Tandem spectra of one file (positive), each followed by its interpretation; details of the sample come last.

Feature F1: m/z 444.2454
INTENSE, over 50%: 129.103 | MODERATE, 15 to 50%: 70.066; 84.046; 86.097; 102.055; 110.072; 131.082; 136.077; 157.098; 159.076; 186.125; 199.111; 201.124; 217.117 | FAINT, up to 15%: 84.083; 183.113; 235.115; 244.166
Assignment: Likely formula C19H33N5O7 ([M+H]+, ion C19H34N5O7+). (p = 0.80). Retention time: 186 s.
Peak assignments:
- 70.066: C4H8N+
- 86.097: C5H12N+
- 102.055: C4H8NO2+
- 110.072: C5H8N3+
- 129.103: C6H13N2O+
- 131.082: C5H11N2O2+
- 136.077: C8H10NO+
- 157.098: C7H13N2O2+
- 159.076: C6H11N2O3+
- 183.113: C9H15N2O2+
- 186.125: C8H16N3O2+
- 199.111: C12H13N3+•
- 201.124: C9H17N2O3+
- 244.166: C11H22N3O3+

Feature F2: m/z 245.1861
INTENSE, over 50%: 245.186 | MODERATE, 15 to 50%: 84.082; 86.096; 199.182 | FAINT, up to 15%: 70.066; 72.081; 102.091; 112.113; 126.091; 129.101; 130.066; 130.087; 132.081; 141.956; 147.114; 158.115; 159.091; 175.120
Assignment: Likely formula C12H24N2O3 ([M+H]+, ion C12H25N2O3+). Class: Carboxylic acids and derivatives. (p = 0.80). Retention time: 184 s.
Peak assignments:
- 72.081: C4H10N+
- 86.096: C5H12N+
- 102.091: C5H12NO+
- 126.091: C7H12NO+
- 130.066: C9H8N+
- 130.087: C6H12NO2+
- 132.081: C9H10N+
- 199.182: C11H23N2O+
- 245.186: C12H25N2O3+ (precursor)

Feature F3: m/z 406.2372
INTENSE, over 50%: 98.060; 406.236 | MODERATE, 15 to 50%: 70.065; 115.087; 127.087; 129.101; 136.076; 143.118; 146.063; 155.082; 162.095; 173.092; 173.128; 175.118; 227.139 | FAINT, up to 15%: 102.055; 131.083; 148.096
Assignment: By mass alone: 155.082 C7H11N2O2+, 143.118 C7H15N2O+, 136.076 C8H10NO+, 127.087 C6H11N2O+, 115.087 C5H11N2O+, 102.055 C4H8NO2+, 70.065 C4H8N+. Retention time: 181 s.

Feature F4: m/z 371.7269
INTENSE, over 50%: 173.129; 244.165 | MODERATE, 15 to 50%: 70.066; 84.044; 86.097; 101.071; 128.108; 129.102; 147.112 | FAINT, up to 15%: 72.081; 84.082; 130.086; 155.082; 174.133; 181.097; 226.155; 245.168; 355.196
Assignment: By mass alone: 155.082 C7H11N2O2+, 147.112 C6H15N2O2+, 130.086 C6H12NO2+, 101.071 C4H9N2O+, 86.097 C5H12N+, 84.082 C5H10N+, 84.044 C4H6NO+, 72.081 C4H10N+. Retention time: 185 s.

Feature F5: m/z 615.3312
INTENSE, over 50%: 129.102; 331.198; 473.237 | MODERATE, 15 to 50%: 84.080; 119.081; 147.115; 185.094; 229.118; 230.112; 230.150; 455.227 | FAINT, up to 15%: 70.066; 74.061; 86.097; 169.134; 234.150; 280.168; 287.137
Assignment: By mass alone: 169.134 C9H17N2O+, 129.102 C6H13N2O+, 86.097 C5H12N+, 84.080 C5H10N+, 74.061 C3H8NO+, 70.066 C4H8N+. Retention time: 182 s.

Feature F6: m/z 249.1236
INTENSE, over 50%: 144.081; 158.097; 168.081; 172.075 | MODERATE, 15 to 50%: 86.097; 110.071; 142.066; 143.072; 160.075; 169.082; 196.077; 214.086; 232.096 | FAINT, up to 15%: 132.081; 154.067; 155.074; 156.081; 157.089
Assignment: Likely formula C13H16N2O3 ([M+H]+, ion C13H17N2O3+). (p = 0.81). Retention time: 181 s.
Peak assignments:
- 86.097: C5H12N+
- 132.081: C9H10N+
- 142.066: C10H8N+
- 144.081: C10H10N+
- 155.074: C11H9N+•
- 156.081: C11H10N+
- 157.089: C11H11N+•
- 158.097: C11H12N+
- 160.075: C10H10NO+
- 168.081: C12H10N+
- 172.075: C11H10NO+
- 196.077: C13H10NO+
Chance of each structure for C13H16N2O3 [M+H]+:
- 0.26 2-amino-3-[2-(2-hydroxyethyl)-1H-indol-3-yl]propanoic acid, NC(Cc1c(CCO)[nH]c2ccccc12)C(=O)O
- 0.06 NC(CC12COCC1Nc1ccccc12)C(=O)O
- 0.04 NC(CC12CCOC1Nc1ccccc12)C(=O)O
- 0.04 NC(CC12OCCC1Nc1ccccc12)C(=O)O
- 0.60 not listed

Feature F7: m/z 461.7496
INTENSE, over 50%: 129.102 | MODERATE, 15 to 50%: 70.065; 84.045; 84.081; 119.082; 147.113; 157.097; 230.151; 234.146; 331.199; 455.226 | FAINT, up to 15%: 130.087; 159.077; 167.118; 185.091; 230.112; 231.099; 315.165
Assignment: By mass alone: 167.118 C9H15N2O+, 157.097 C7H13N2O2+, 147.113 C6H15N2O2+, 129.102 C6H13N2O+, 119.082 C4H11N2O2+, 84.081 C5H10N+, 84.045 C4H6NO+, 70.065 C4H8N+. Retention time: 182 s.

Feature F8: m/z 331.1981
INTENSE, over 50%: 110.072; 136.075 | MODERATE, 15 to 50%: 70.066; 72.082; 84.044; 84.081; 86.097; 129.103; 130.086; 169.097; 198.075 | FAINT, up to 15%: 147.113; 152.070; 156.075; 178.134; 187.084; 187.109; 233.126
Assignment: Tentatively Asn-Val-Val, CC(C)C(NC(=O)C(NC(=O)C(N)CC(N)=O)C(C)C)C(=O)O or a related isomer (C14H26N4O5, [M+H]+). This scan alone may not settle the call. (p = 0.56). Retention time: 183 s.
Peak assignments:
- 70.066: C4H8N+
- 72.082: C4H10N+
- 84.044: C4H6NO+
- 84.081: C5H10N+
- 86.097: C5H12N+
- 110.072: C5H8N3+
- 130.086: C6H12NO2+
- 136.075: C8H10NO+
- 147.113: C6H15N2O2+
- 152.070: C8H10NO2+
- 169.097: C8H13N2O2+
- 178.134: C10H16N3+
- 187.084: C6H11N4O3+
- 187.109: C8H15N2O3+
- 198.075: C7H10N4O3+•
Chance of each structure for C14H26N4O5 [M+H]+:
- 0.56 Asn-Val-Val, CC(C)C(NC(=O)C(NC(=O)C(N)CC(N)=O)C(C)C)C(=O)O
- 0.44 not listed

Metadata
Organism or sample type: Acinonyx jubatus
Mass spectrometer: maXis
Material: feces
Health: healthy
Method: C18 positive ESI maXis
Treatment: diet change to new meat diet
Time: Pre-transition
Dataset: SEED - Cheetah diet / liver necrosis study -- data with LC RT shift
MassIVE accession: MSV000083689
